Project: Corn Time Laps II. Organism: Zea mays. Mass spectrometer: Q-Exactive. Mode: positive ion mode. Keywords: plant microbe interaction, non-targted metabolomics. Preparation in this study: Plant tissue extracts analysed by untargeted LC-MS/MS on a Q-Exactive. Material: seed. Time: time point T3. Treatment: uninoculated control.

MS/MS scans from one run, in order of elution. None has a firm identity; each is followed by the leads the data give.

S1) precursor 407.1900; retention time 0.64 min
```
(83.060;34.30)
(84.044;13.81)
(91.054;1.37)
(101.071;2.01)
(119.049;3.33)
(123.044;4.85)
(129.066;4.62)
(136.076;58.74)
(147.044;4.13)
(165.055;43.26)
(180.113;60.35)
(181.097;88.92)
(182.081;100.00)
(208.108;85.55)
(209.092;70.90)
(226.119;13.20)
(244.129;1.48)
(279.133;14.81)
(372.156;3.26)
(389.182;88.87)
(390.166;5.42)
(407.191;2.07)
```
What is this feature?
Tentatively Gln-Pro-Tyr, NC(=O)CCC(N)C(=O)N1CCCC1C(=O)NC(Cc1ccc(O)cc1)C(=O)O or a related isomer (C19H26N4O6, [M+H]+). Estimated probability 0.68.
Peak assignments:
  m/z 407.191 C19H27N4O6+ (precursor)
  m/z 390.166 C19H24N3O6+
  m/z 389.182 C19H25N4O5+
  m/z 279.133 C14H19N2O4+
  m/z 226.119 C10H16N3O3+
  m/z 209.092 C10H13N2O3+
  m/z 208.108 C10H14N3O2+
  m/z 182.081 C9H12NO3+
  m/z 181.097 C9H13N2O2+
  m/z 180.113 C9H14N3O+
  m/z 165.055 C9H9O3+
  m/z 147.044 C9H7O2+
  m/z 136.076 C8H10NO+
  m/z 129.066 C5H9N2O2+
  m/z 123.044 C7H7O2+
  m/z 84.044 C4H6NO+
  m/z 83.060 C4H7N2+
Possible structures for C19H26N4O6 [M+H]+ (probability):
  Gln-Pro-Tyr, NC(=O)CCC(N)C(=O)N1CCCC1C(=O)NC(Cc1ccc(O)cc1)C(=O)O: 0.68
  something else: 0.32

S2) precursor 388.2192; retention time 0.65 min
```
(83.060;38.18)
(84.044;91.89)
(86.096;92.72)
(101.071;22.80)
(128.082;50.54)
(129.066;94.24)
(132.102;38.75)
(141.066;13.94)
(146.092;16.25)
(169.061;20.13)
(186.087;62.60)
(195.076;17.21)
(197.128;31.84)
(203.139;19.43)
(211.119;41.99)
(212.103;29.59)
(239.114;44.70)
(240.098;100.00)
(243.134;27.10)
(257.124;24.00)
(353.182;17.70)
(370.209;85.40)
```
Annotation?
Tentatively Gln-Gln-Ile, CCC(C)C(NC(=O)C(CCC(N)=O)NC(=O)C(N)CCC(N)=O)C(=O)O or a related isomer (C16H29N5O6, [M+H]+). Estimated probability 0.51.
Peak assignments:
  m/z 370.209 C16H28N5O5+
  m/z 353.182 C16H25N4O5+
  m/z 257.124 C10H17N4O4+
  m/z 243.134 C11H19N2O4+
  m/z 240.098 C10H14N3O4+
  m/z 239.114 C10H15N4O3+
  m/z 212.103 C9H14N3O3+
  m/z 211.119 C9H15N4O2+
  m/z 203.139 C9H19N2O3+
  m/z 197.128 C10H17N2O2+
  m/z 195.076 C9H11N2O3+
  m/z 186.087 C7H12N3O3+
  m/z 169.061 C7H9N2O3+
  m/z 146.092 C5H12N3O2+
  m/z 141.066 C6H9N2O2+
  m/z 132.102 C6H14NO2+
  m/z 129.066 C5H9N2O2+
  m/z 128.082 C5H10N3O+
  m/z 101.071 C4H9N2O+
  m/z 86.096 C5H12N+
  m/z 84.044 C4H6NO+
  m/z 83.060 C4H7N2+
Possible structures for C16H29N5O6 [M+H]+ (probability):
  Gln-Gln-Leu, CC(C)CC(NC(=O)C(CCC(N)=O)NC(=O)C(N)CCC(N)=O)C(=O)O: 0.28
  Gln-Gln-Ile, CCC(C)C(NC(=O)C(CCC(N)=O)NC(=O)C(N)CCC(N)=O)C(=O)O: 0.15
  something else: 0.57

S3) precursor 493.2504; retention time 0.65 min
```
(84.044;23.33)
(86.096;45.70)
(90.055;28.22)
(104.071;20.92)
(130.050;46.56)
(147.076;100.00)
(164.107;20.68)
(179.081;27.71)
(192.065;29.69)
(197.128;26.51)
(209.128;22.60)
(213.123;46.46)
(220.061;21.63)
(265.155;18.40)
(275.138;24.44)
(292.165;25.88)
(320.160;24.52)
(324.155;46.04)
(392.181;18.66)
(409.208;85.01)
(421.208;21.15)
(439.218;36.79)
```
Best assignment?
Ion C20H37N4O10+, likely [M+H]+ of C20H36N4O10; structure open. Likely class: Carboxylic acids and derivatives. Estimated probability 0.82.
Peak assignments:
  m/z 439.218 C20H31N4O7+
  m/z 392.181 C19H26N3O6+
  m/z 265.155 C14H21N2O3+
  m/z 220.061 C11H10NO4+
  m/z 213.123 C10H17N2O3+
  m/z 209.128 C11H17N2O2+
  m/z 197.128 C10H17N2O2+
  m/z 192.065 C10H10NO3+
  m/z 179.081 C9H11N2O2+
  m/z 164.107 C10H14NO+
  m/z 147.076 C5H11N2O3+
  m/z 130.050 C5H8NO3+
  m/z 104.071 C4H10NO2+
  m/z 90.055 C3H8NO2+
  m/z 86.096 C5H12N+
  m/z 84.044 C4H6NO+
Possible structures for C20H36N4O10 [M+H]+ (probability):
  CC(C)CC(NC(=O)C(C)NCC(=O)C(O)C(O)C(O)CO)C(=O)NC(CCC(N)=O)C(=O)O (in silico): 0.07
  CCC(C)C(NC(=O)C(C)NCC(=O)C(O)C(O)C(O)CO)C(=O)NC(CCC(N)=O)C(=O)O (in silico): 0.04
  something else: 0.89

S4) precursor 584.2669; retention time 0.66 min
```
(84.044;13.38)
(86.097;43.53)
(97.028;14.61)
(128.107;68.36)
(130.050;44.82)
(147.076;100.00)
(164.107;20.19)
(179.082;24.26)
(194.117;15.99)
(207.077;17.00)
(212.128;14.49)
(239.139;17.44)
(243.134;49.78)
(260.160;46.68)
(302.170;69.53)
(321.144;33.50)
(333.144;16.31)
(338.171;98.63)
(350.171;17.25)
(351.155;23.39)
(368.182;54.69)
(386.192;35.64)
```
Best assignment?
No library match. No formula scored well. Mass differences fit C12H20O10 to 260.160. Low-mass fragments fit 164.107 C10H14NO+, 147.076 C5H11N2O3+, 130.050 C5H8NO3+, 128.107 C7H14NO+, 97.028 C5H5O2+, 86.097 C5H12N+, 84.044 C4H6NO+. Commonly read as 86.097 (leucine or isoleucine immonium), though other structures fit.

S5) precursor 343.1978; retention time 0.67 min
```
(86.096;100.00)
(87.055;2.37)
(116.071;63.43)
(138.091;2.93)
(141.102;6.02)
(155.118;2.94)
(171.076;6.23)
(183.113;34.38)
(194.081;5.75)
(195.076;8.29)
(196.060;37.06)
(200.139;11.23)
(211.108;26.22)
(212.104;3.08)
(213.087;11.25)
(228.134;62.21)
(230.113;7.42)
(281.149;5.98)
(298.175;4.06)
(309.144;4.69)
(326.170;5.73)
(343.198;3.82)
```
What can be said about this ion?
Tentatively Leu-Asn-Pro, CC(C)CC(N)C(=O)NC(CC(N)=O)C(=O)N1CCCC1C(=O)O or a related isomer (C15H26N4O5, [M+H]+). Likely class: Polypeptides. Estimated probability 0.54.
Peak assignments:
  m/z 343.198 C15H27N4O5+ (precursor)
  m/z 326.170 C15H24N3O5+
  m/z 298.175 C14H24N3O4+
  m/z 281.149 C14H21N2O4+
  m/z 230.113 C9H16N3O4+
  m/z 228.134 C10H18N3O3+
  m/z 213.087 C9H13N2O4+
  m/z 211.108 C10H15N2O3+
  m/z 200.139 C9H18N3O2+
  m/z 196.060 C9H10NO4+
  m/z 195.076 C9H11N2O3+
  m/z 194.081 C10H12NO3+
  m/z 183.113 C9H15N2O2+
  m/z 171.076 C7H11N2O3+
  m/z 141.102 C7H13N2O+
  m/z 116.071 C5H10NO2+
  m/z 86.096 C5H12N+
Possible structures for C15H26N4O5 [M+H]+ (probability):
  Leu-Asn-Pro, CC(C)CC(N)C(=O)NC(CC(N)=O)C(=O)N1CCCC1C(=O)O: 0.54
  Ile-Asn-Pro, CCC(C)C(N)C(=O)NC(CC(N)=O)C(=O)N1CCCC1C(=O)O: 0.08
  something else: 0.38

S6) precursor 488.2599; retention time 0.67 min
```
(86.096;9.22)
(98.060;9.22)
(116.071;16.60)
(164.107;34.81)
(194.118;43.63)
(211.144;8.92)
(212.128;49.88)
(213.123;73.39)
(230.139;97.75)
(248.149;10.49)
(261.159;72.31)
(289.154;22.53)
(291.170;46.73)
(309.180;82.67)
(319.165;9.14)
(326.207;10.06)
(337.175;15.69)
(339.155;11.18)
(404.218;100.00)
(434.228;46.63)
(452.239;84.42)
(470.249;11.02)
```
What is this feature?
Ion C22H38N3O9+, likely [M+H]+ of C22H37N3O9; structure open. Estimated probability 0.85.
Peak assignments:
  m/z 470.249 C22H36N3O8+
  m/z 452.239 C22H34N3O7+
  m/z 434.228 C22H32N3O6+
  m/z 404.218 C21H30N3O5+
  m/z 339.155 C16H23N2O6+
  m/z 337.175 C17H25N2O5+
  m/z 326.207 C16H28N3O4+
  m/z 309.180 C16H25N2O4+
  m/z 291.170 C16H23N2O3+
  m/z 261.159 C15H21N2O2+
  m/z 248.149 C11H22NO5+
  m/z 230.139 C11H20NO4+
  m/z 213.123 C10H17N2O3+
  m/z 212.128 C11H18NO3+
  m/z 211.144 C11H19N2O2+
  m/z 194.118 C11H16NO2+
  m/z 164.107 C10H14NO+
  m/z 116.071 C5H10NO2+
  m/z 98.060 C5H8NO+
  m/z 86.096 C5H12N+
Possible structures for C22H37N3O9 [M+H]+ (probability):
  CC(C)CC(NCC(=O)C(O)C(O)C(O)CO)C(=O)N1CCCC1C(=O)N1CCCC1C(=O)O (in silico): 0.09
  CCC(C)C(NCC(=O)C(O)C(O)C(O)CO)C(=O)N1CCCC1C(=O)N1CCCC1C(=O)O (in silico): 0.05
  something else: 0.86

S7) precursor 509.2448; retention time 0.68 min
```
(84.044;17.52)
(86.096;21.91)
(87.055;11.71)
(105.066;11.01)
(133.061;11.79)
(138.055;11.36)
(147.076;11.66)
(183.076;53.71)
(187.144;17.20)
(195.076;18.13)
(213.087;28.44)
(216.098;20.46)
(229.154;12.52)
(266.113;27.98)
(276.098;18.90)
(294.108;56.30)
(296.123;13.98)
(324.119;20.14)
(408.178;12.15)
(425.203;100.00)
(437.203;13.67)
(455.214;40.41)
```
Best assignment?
Ion C20H37N4O11+, likely [M+H]+ of C20H36N4O11; structure open. A better scan would help confirm this. Estimated probability 0.82.
Peak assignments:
  m/z 455.214 C20H31N4O8+
  m/z 408.178 C19H26N3O7+
  m/z 276.098 C13H14N3O4+
  m/z 266.113 C12H16N3O4+
  m/z 229.154 C11H21N2O3+
  m/z 216.098 C8H14N3O4+
  m/z 213.087 C9H13N2O4+
  m/z 195.076 C9H11N2O3+
  m/z 187.144 C9H19N2O2+
  m/z 183.076 C8H11N2O3+
  m/z 147.076 C5H11N2O3+
  m/z 138.055 C7H8NO2+
  m/z 133.061 C4H9N2O3+
  m/z 105.066 C3H9N2O2+
  m/z 87.055 C3H7N2O+
  m/z 86.096 C5H12N+
  m/z 84.044 C4H6NO+

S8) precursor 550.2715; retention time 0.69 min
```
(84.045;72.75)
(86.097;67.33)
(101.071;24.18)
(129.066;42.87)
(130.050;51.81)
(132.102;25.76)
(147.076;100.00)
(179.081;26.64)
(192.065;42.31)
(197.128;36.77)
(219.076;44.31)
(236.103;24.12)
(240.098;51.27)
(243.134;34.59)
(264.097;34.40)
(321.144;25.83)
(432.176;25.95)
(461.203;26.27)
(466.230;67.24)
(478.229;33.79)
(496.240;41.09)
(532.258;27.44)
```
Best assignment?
Tentative composition C22H40N5O11+. Another ion of the same compound would help confirm this. Estimated probability 0.55.
Peak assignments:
  m/z 496.240 C22H34N5O8+
  m/z 432.176 C21H26N3O7+
  m/z 264.097 C12H14N3O4+
  m/z 243.134 C11H19N2O4+
  m/z 240.098 C10H14N3O4+
  m/z 236.103 C11H14N3O3+
  m/z 219.076 C11H11N2O3+
  m/z 197.128 C10H17N2O2+
  m/z 192.065 C10H10NO3+
  m/z 179.081 C9H11N2O2+
  m/z 147.076 C5H11N2O3+
  m/z 132.102 C6H14NO2+
  m/z 130.050 C5H8NO3+
  m/z 129.066 C5H9N2O2+
  m/z 101.071 C4H9N2O+
  m/z 86.097 C5H12N+
  m/z 84.045 C4H6NO+

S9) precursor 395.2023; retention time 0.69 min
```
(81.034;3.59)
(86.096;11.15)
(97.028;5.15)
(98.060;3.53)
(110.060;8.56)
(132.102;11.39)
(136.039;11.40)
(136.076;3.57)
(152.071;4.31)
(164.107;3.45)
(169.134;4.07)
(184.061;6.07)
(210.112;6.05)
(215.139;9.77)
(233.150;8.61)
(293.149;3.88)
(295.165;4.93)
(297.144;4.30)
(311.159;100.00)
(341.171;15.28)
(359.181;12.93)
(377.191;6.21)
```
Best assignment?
Ion C16H31N2O9+, likely [M+H]+ of C16H30N2O9; structure open. Likely class: Carboxylic acids and derivatives. Estimated probability 0.88.
Peak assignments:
  m/z 377.191 C16H29N2O8+
  m/z 359.181 C16H27N2O7+
  m/z 341.171 C16H25N2O6+
  m/z 311.159 C15H23N2O5+
  m/z 297.144 C14H21N2O5+
  m/z 295.165 C15H23N2O4+
  m/z 233.150 C10H21N2O4+
  m/z 215.139 C10H19N2O3+
  m/z 210.112 C11H16NO3+
  m/z 184.061 C8H10NO4+
  m/z 169.134 C9H17N2O+
  m/z 152.071 C8H10NO2+
  m/z 136.039 C7H6NO2+
  m/z 132.102 C6H14NO2+
  m/z 110.060 C6H8NO+
  m/z 97.028 C5H5O2+
  m/z 86.096 C5H12N+

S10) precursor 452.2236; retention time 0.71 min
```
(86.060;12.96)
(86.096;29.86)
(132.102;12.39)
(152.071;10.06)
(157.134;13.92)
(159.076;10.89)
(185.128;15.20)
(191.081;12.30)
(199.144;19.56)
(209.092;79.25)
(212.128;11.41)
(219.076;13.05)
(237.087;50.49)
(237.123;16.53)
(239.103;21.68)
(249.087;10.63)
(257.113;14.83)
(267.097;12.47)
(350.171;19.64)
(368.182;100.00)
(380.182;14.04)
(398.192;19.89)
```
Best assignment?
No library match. No formula scored well. Mass differences fit 3 H2O to 398.192. Low-mass fragments fit 159.076 C6H11N2O3+, 157.134 C8H17N2O+, 152.071 C8H10NO2+, 86.096 C5H12N+, 86.060 C4H8NO+. Commonly read as 86.096 (leucine or isoleucine immonium), though other structures fit.

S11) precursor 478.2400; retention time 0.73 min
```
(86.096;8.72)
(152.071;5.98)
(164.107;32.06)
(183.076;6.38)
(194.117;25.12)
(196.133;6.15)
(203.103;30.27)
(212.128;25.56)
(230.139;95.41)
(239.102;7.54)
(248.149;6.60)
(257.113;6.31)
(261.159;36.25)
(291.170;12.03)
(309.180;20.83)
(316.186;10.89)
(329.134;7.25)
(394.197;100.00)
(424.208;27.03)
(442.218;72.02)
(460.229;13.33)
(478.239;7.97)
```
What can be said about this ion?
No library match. Ranked ion formulas (unconfirmed): C20H36N3O10+ 0.21. Mass differences fit H2O to 460.229, 2 H2O to 442.218, 3 H2O to 424.208, C6H10O5 to 316.186. Low-mass fragments fit 152.071 C8H10NO2+, 86.096 C5H12N+.

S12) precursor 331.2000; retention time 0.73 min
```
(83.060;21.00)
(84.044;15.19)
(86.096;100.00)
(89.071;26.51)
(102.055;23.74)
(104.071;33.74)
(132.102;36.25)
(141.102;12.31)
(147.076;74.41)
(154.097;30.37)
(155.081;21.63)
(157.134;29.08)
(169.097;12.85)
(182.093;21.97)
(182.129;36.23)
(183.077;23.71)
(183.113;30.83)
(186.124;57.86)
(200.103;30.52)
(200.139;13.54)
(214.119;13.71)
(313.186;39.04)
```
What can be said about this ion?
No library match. No formula scored well. Low-mass fragments fit 157.134 C8H17N2O+, 155.081 C7H11N2O2+, 154.097 C7H12N3O+, 147.076 C5H11N2O3+, 132.102 C6H14NO2+, 104.071 C4H10NO2+, 102.055 C4H8NO2+, 89.071 C3H9N2O+, 86.096 C5H12N+, 84.044 C4H6NO+, 83.060 C4H7N2+. Commonly read as 86.096 (leucine or isoleucine immonium), 84.044 (glutamate or glutamine fragment), though other structures fit.

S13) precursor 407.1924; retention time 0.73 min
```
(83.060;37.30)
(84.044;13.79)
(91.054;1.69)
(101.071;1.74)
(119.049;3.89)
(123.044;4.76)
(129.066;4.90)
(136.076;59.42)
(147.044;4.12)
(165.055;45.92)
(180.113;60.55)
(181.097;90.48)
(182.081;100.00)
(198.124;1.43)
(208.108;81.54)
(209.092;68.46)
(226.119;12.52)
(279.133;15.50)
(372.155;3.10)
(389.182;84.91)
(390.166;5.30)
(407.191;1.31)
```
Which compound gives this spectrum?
Tentatively Gln-Pro-Tyr, NC(=O)CCC(N)C(=O)N1CCCC1C(=O)NC(Cc1ccc(O)cc1)C(=O)O or a related isomer (C19H26N4O6, [M+H]+). Estimated probability 0.68.
Peak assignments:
  m/z 407.191 C19H27N4O6+ (precursor)
  m/z 390.166 C19H24N3O6+
  m/z 389.182 C19H25N4O5+
  m/z 279.133 C14H19N2O4+
  m/z 226.119 C10H16N3O3+
  m/z 209.092 C10H13N2O3+
  m/z 208.108 C10H14N3O2+
  m/z 182.081 C9H12NO3+
  m/z 181.097 C9H13N2O2+
  m/z 180.113 C9H14N3O+
  m/z 165.055 C9H9O3+
  m/z 147.044 C9H7O2+
  m/z 136.076 C8H10NO+
  m/z 129.066 C5H9N2O2+
  m/z 123.044 C7H7O2+
  m/z 84.044 C4H6NO+
  m/z 83.060 C4H7N2+
Possible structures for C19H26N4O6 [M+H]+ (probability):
  Gln-Pro-Tyr, NC(=O)CCC(N)C(=O)N1CCCC1C(=O)NC(Cc1ccc(O)cc1)C(=O)O: 0.68
  something else: 0.32

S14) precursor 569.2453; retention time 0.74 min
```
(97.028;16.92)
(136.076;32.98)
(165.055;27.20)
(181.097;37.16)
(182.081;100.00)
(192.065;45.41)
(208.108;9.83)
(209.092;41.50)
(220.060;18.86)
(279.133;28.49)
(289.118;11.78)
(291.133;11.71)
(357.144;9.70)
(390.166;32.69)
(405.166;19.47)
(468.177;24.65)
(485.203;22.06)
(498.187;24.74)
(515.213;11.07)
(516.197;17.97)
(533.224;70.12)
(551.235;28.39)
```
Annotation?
Ion C25H37N4O11+, likely [M+H]+ of C25H36N4O11; structure open. Estimated probability 0.83.
Peak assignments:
  m/z 551.235 C25H35N4O10+
  m/z 533.224 C25H33N4O9+
  m/z 516.197 C25H30N3O9+
  m/z 515.213 C25H31N4O8+
  m/z 498.187 C25H28N3O8+
  m/z 468.177 C24H26N3O7+
  m/z 405.166 C20H25N2O7+
  m/z 390.166 C19H24N3O6+
  m/z 357.144 C19H21N2O5+
  m/z 291.133 C15H19N2O4+
  m/z 289.118 C15H17N2O4+
  m/z 279.133 C14H19N2O4+
  m/z 220.060 C11H10NO4+
  m/z 209.092 C10H13N2O3+
  m/z 208.108 C10H14N3O2+
  m/z 192.065 C10H10NO3+
  m/z 182.081 C9H12NO3+
  m/z 181.097 C9H13N2O2+
  m/z 165.055 C9H9O3+
  m/z 136.076 C8H10NO+
  m/z 97.028 C5H5O2+
Possible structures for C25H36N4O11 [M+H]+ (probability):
  NC(=O)CCC(NCC(=O)C(O)C(O)C(O)CO)C(=O)N1CCCC1C(=O)NC(Cc1ccc(O)cc1)C(=O)O (in silico): 0.11
  something else: 0.89

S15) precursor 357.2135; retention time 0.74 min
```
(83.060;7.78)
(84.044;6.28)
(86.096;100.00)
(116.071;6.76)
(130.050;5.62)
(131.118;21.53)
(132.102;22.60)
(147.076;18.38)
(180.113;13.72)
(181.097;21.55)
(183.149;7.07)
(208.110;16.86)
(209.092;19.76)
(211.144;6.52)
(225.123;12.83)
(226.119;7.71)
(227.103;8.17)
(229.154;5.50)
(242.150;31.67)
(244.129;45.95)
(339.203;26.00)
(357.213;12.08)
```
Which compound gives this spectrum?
Tentatively Ile-Pro-Gln, CCC(C)C(N)C(=O)N1CCCC1C(=O)NC(CCC(N)=O)C(=O)O or a related isomer (C16H28N4O5, [M+H]+). Estimated probability 0.50.
Peak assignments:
  m/z 357.213 C16H29N4O5+ (precursor)
  m/z 339.203 C16H27N4O4+
  m/z 244.129 C10H18N3O4+
  m/z 242.150 C11H20N3O3+
  m/z 229.154 C11H21N2O3+
  m/z 227.103 C10H15N2O4+
  m/z 226.119 C10H16N3O3+
  m/z 225.123 C11H17N2O3+
  m/z 211.144 C11H19N2O2+
  m/z 209.092 C10H13N2O3+
  m/z 208.110 C12H16O3+•
  m/z 183.149 C10H19N2O+
  m/z 181.097 C9H13N2O2+
  m/z 180.113 C9H14N3O+
  m/z 147.076 C5H11N2O3+
  m/z 132.102 C6H14NO2+
  m/z 131.118 C6H15N2O+
  m/z 130.050 C5H8NO3+
  m/z 116.071 C5H10NO2+
  m/z 86.096 C5H12N+
  m/z 84.044 C4H6NO+
  m/z 83.060 C4H7N2+
Possible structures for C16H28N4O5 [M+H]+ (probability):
  Ile-Pro-Gln, CCC(C)C(N)C(=O)N1CCCC1C(=O)NC(CCC(N)=O)C(=O)O: 0.12
  Leu-Pro-Gln, CC(C)CC(N)C(=O)N1CCCC1C(=O)NC(CCC(N)=O)C(=O)O: 0.12
  something else: 0.76
